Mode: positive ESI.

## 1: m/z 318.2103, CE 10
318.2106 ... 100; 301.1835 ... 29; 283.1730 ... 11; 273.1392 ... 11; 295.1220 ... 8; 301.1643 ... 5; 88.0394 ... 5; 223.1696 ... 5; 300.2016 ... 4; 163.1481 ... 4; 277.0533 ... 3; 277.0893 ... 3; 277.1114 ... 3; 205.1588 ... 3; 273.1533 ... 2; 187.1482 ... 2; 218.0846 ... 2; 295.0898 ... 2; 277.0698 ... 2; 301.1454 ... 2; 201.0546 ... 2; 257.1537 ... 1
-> Best ion formula, uncertain: C16H32NO3S+. Estimated probability 0.59.
Fragment ions: 88.0394 C3H6NO2+; 163.1481 C12H19+; 187.1482 C14H19+; 205.1588 C14H21O+; 218.0846 C9H16NO3S+; 223.1696 C14H23O2+ (C2H9NOS lost); 273.1533 C14H25O3S+ (C2H7N lost); 283.1730 C16H27O2S+ (H2O + NH3 lost); 301.1835 C16H29O3S+ (NH3 lost); 318.2106 C16H32NO3S+ (precursor)

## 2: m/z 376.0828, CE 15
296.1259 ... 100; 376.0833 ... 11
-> Best ion formula, uncertain: C16H19NNaO6S+. Estimated probability 0.68.
Fragment ions: 296.1259 C16H19NNaO3+ (SO3 lost); 376.0833 C16H19NNaO6S+ (precursor)

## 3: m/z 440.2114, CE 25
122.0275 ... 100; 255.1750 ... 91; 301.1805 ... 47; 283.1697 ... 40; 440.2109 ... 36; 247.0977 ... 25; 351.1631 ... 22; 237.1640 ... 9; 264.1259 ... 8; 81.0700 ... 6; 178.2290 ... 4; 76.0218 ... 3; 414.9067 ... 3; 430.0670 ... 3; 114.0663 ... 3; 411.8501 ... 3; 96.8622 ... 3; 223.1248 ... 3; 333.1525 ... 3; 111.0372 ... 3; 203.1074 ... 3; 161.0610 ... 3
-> Best ion formula, uncertain: C22H34NO6S+. Estimated probability 0.68.
Fragment ions: 81.0700 C6H9+; 122.0275 C3H8NO2S+; 237.1640 C18H21+; 247.0977 C14H15O4+; 255.1750 C18H23O+; 264.1259 C11H22NO4S+; 283.1697 C19H23O2+; 301.1805 C19H25O3+; 351.1631 C19H27O4S+ (C3H7NO2 lost); 440.2109 C22H34NO6S+ (precursor)

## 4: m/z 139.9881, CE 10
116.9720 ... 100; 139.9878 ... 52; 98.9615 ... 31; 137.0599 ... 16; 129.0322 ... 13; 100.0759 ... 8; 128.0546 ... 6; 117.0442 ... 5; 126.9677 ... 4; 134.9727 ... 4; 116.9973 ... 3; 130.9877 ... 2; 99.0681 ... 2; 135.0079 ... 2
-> Likely inorganic or metal-containing ion. Estimated probability 0.80.

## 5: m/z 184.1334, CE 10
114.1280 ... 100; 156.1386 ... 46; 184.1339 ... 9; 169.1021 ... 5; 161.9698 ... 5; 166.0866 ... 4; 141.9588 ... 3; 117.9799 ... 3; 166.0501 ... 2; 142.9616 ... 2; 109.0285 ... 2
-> Likely formula C10H17NO2 ([M+H]+, ion C10H18NO2+). Estimated probability 0.84.
Fragment ions: 114.1280 C7H16N+ (C3H2O2 lost); 156.1386 C9H18NO+ (CO lost); 184.1339 C10H18NO2+ (precursor)

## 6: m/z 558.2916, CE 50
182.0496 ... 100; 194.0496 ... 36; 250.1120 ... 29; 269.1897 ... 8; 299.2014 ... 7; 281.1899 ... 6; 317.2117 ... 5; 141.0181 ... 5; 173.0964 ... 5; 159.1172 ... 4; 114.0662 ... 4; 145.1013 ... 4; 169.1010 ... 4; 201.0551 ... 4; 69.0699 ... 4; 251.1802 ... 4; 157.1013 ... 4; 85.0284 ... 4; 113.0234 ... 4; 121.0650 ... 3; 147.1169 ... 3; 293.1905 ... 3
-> Best ion formula, uncertain: C27H44NO11+. A better scan would help confirm this.

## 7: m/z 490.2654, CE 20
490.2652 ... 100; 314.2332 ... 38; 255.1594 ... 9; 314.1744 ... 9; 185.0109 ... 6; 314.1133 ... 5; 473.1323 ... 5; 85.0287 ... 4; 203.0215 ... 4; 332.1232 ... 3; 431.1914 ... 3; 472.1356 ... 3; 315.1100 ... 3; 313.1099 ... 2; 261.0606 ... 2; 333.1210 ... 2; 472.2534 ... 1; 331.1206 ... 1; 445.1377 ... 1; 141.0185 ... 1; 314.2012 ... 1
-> Best ion formula, uncertain: C23H40NO10+. Estimated probability 0.76.
Fragment ions: 85.0287 C4H5O2+; 255.1594 C14H23O4+; 261.0606 C10H13O8+; 314.2332 C17H32NO4+; 431.1914 C20H31O10+ (C3H9N lost); 490.2652 C23H40NO10+ (precursor)

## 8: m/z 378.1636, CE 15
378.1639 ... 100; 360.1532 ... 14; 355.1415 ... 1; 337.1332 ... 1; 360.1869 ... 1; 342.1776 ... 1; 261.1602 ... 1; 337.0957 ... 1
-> [M+H]+ of C21H25ClFNO2; best candidate, uncertain: Reduced haloperidol, OC(CCCN1CCC(O)(c2ccc(Cl)cc2)CC1)c1ccc(F)cc1. Estimated probability 0.64.
Fragment ions: 360.1532 C21H24ClFNO+ (H2O lost); 378.1639 C21H26ClFNO2+ (precursor)
Ranked candidates for C21H25ClFNO2 [M+H]+: Reduced haloperidol, OC(CCCN1CCC(O)(c2ccc(Cl)cc2)CC1)c1ccc(F)cc1: 0.64; none of these: 0.36

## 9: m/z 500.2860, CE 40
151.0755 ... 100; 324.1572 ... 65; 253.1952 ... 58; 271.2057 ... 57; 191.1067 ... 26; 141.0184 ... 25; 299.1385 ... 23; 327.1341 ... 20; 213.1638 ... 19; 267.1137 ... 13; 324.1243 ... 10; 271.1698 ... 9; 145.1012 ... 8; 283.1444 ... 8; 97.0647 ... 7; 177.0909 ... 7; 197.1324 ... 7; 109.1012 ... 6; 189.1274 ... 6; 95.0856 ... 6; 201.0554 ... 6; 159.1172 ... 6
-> Best ion formula, uncertain: C25H42NO9+. Estimated probability 0.57.
Fragment ions: 95.0856 C7H11+; 97.0647 C6H9O+; 109.1012 C8H13+; 141.0184 C6H5O4+; 145.1012 C11H13+; 151.0755 C9H11O2+; 159.1172 C12H15+; 177.0909 C11H13O2+; 189.1274 C13H17O+; 191.1067 C12H15O2+; 197.1324 C15H17+; 201.0554 C12H9O3+; 213.1638 C16H21+; 253.1952 C19H25+; 271.1698 C18H23O2+; 271.2057 C19H27O+; 324.1572 C17H24O6+•
Ranked candidates for C25H38O9 [M+NH4]+: 11-beta-hydroxyandrosterone-3-glucuronide, CC12CC(O)C3C(CCC4CC(OC5OC(C(=O)O)C(O)C(O)C5O)CCC43C)C1CCC2=O: 0.20; CC12CCC3C(CCC4CC(OC5OC(C(=O)O)C(O)C(O)C5O)CC(O)C43C)C1CCC2=O: 0.07; CC12CC(O)C3C(CCC4CC(OC(=O)C(O)C(O)C(O)C(O)C=O)CCC43C)C1CCC2=O: 0.06; none of these: 0.67

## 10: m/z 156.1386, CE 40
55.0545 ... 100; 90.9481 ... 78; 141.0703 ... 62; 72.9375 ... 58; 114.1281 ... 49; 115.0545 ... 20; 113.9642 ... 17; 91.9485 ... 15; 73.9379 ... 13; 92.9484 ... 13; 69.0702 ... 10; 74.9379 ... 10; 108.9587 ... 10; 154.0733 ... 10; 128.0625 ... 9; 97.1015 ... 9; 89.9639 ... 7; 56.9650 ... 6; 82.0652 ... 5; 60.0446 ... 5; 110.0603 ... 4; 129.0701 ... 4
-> Likely formula C9H17NO ([M+H]+, ion C9H18NO+). Much of the strong signal is not assigned to this ion.

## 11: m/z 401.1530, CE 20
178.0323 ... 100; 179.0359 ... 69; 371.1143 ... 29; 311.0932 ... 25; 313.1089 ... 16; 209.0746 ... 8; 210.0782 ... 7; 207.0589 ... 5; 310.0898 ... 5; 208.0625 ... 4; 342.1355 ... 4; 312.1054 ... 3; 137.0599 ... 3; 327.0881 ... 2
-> Likely formula C21H24N2O4S ([M+H]+, ion C21H25N2O4S+). Estimated probability 0.74.
Fragment ions: 178.0323 C9H8NOS+; 207.0589 C10H11N2OS+; 209.0746 C10H13N2OS+; 310.0898 C18H16NO2S+ (C3H9NO2 lost)
Ranked candidates for C21H24N2O4S [M+H]+: N-Desmethyl Diltiazem, CNCCN1C(=O)C(OC(C)=O)C(c2ccc(OC)cc2)Sc2ccccc21: 0.46; CC(=O)OC1C(=O)N(CCN(C)C)c2ccccc2SC1c1ccc(O)cc1: 0.04; none of these: 0.50

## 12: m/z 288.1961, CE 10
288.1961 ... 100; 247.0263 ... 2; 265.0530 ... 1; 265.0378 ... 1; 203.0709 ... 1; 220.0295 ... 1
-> Ion formula C18H26NO2+; adduct and structure open. A better scan would help confirm this.

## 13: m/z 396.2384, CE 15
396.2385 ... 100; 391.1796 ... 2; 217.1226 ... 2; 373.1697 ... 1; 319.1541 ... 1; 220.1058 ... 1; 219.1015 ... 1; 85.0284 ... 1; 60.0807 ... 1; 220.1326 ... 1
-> Fragments with one fitting formula: 85.0284 C4H5O2+, 60.0807 C3H10N+. Commonly read as 85.0284 (the acylcarnitine marker), though other structures fit.

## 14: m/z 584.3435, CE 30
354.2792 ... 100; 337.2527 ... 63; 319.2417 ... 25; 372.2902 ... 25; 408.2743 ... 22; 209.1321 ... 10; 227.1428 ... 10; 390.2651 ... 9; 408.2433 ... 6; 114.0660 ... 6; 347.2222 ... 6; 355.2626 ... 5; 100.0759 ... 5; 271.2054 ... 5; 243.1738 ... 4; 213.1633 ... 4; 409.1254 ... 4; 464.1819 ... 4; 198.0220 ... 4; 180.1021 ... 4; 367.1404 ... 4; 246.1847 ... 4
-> Likely formula C30H49NO10 ([M+H]+, ion C30H50NO10+). Estimated probability 0.83.
Fragment ions: 100.0759 C5H10NO+; 209.1321 C16H17+; 213.1633 C16H21+; 227.1428 C16H19O+; 243.1738 C17H23O+; 271.2054 C19H27O+; 319.2417 C24H31+; 347.2222 C21H31O4+; 354.2792 C24H36NO+; 372.2902 C24H38NO2+; 390.2651 C23H36NO4+; 408.2743 C23H38NO5+
Ranked candidates for C30H49NO10 [M+H]+: CC(CCC(N)=O)C1CCC2C3C(O)CC4CC(OC5OC(C(=O)O)C(O)C(O)C5O)CCC4(C)C3CC(O)C12C (in silico): 0.19; none of these: 0.81

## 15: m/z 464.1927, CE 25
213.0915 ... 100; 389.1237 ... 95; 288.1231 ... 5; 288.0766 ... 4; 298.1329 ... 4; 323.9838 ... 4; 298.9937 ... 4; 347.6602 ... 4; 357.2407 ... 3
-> Ion formula C23H30NO9+; adduct and structure open. Likely class: Organooxygen compounds. A better scan would help confirm this. Estimated probability 0.95.
Fragment ions: 213.0915 C14H13O2+; 288.1231 C16H18NO4+; 389.1237 C20H21O8+ (C3H9NO lost)

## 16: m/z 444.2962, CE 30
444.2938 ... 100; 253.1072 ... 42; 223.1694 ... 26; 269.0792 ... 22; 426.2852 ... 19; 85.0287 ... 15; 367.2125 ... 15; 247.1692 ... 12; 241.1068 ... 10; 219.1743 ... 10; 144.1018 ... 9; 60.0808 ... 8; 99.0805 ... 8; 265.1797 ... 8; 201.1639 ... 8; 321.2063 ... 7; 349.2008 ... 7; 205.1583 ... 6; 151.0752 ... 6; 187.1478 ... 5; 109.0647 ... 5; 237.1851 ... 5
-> Likely formula C23H41NO7 ([M+H]+, ion C23H42NO7+). Estimated probability 0.75.
Fragment ions: 60.0808 C3H10N+; 85.0287 C4H5O2+; 99.0805 C6H11O+; 109.0647 C7H9O+; 144.1018 C7H14NO2+; 151.0752 C9H11O2+; 187.1478 C14H19+; 201.1639 C15H21+; 205.1583 C14H21O+; 219.1743 C15H23O+; 223.1694 C14H23O2+; 237.1851 C15H25O2+; 241.1068 C12H17O5+; 265.1797 C16H25O3+; 349.2008 C20H29O5+ (C3H13NO2 lost); 367.2125 C20H31O6+ (C3H11NO lost); 426.2852 C23H40NO6+ (H2O lost); 444.2938 C23H42NO7+ (precursor)

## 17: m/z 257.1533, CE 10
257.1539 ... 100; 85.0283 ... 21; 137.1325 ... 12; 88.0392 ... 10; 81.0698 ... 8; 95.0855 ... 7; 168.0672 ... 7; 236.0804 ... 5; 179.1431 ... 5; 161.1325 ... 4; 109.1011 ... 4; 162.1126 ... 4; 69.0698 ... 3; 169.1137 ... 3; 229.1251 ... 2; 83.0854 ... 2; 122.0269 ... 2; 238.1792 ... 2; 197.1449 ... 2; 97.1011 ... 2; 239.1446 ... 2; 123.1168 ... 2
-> Fragments with one fitting formula: 161.1325 C12H17+, 137.1325 C10H17+, 123.1168 C9H15+, 109.1011 C8H13+, 97.1011 C7H13+, 95.0855 C7H11+, 85.0283 C4H5O2+, 83.0854 C6H11+, 81.0698 C6H9+, 69.0698 C5H9+.

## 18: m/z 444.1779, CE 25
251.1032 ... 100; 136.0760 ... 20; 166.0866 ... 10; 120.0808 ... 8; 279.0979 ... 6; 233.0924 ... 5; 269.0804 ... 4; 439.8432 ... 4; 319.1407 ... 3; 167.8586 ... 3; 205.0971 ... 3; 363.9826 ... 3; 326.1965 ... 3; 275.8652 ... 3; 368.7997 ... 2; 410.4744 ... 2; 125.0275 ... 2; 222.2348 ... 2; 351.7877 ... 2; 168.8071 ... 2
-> Tentatively Asp-Tyr-Phe, NC(CC(=O)O)C(=O)NC(Cc1ccc(O)cc1)C(=O)NC(Cc1ccccc1)C(=O)O or a related isomer (C22H25N3O7, [M+H]+). Estimated probability 0.69.
Fragment ions: 120.0808 C8H10N+; 136.0760 C8H10NO+; 166.0866 C9H12NO2+; 233.0924 C12H13N2O3+; 251.1032 C12H15N2O4+; 269.0804 C16H13O4+; 279.0979 C13H15N2O5+
Ranked candidates for C22H25N3O7 [M+H]+: Asp-Tyr-Phe, NC(CC(=O)O)C(=O)NC(Cc1ccc(O)cc1)C(=O)NC(Cc1ccccc1)C(=O)O: 0.69; none of these: 0.31

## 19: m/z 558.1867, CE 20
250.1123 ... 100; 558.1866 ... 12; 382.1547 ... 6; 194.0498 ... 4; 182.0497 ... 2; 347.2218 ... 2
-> Likely formula C22H31N5O10S ([M+H]+, ion C22H32N5O10S+). A better scan would help confirm this. Estimated probability 0.87.
Fragment ions: 250.1123 C11H16N5S+; 382.1547 C16H24N5O4S+; 558.1866 C22H32N5O10S+ (precursor)

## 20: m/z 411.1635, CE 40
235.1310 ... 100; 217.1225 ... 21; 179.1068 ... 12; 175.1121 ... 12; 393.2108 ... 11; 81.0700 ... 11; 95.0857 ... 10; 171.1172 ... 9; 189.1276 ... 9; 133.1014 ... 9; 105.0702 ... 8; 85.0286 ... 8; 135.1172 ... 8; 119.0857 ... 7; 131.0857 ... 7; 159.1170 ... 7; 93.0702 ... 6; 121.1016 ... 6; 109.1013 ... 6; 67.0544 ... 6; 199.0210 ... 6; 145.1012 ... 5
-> Likely formula C18H28O9 ([M+Na]+, ion C18H28NaO9+). Estimated probability 0.76.
Fragment ions: 67.0544 C5H7+; 81.0700 C6H9+; 85.0286 C4H5O2+; 93.0702 C7H9+; 95.0857 C7H11+; 105.0702 C8H9+; 109.1013 C8H13+; 119.0857 C9H11+; 121.1016 C9H13+; 131.0857 C10H11+; 133.1014 C10H13+; 135.1172 C10H15+; 145.1012 C11H13+; 159.1170 C12H15+; 171.1172 C13H15+; 175.1121 C12H15O+; 179.1068 C11H15O2+; 189.1276 C13H17O+; 199.0210 C6H8NaO6+; 217.1225 C14H17O2+; 235.1310 C12H20NaO3+

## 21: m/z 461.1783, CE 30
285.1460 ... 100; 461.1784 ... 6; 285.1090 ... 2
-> Best ion formula, uncertain: C22H30NaO9+. A better scan would help confirm this. Estimated probability 0.70.
Fragment ions: 285.1460 C16H22NaO3+; 461.1784 C22H30NaO9+ (precursor)

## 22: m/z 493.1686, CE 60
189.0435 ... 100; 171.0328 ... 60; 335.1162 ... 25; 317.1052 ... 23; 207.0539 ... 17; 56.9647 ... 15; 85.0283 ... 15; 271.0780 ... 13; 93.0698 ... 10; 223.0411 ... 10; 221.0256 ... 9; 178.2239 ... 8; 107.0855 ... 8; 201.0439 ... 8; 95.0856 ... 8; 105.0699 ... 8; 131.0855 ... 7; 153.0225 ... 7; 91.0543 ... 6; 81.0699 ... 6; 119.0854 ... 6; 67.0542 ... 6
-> Best ion formula, uncertain: C22H30NaO11+. A better scan would help confirm this. Much of the strong signal is not assigned to this ion.

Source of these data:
Source given for the study: Homo sapiens
Project: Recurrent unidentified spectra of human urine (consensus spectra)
